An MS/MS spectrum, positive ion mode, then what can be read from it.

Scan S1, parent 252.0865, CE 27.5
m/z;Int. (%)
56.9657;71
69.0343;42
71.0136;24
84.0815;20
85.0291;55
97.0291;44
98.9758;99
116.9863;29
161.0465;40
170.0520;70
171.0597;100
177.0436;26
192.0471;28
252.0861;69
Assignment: Small ions: 97.0291 C5H5O2+, 85.0291 C4H5O2+, 84.0815 C5H10N+. Possible markers: 84.0815 (lysine or pipecolate immonium).

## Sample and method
Organism listed for the study: Euonymus alatus
Instrument: Q Exactive
Project: Reference metabolome of Euonymus alatus, several tissues, redundant spectra removed
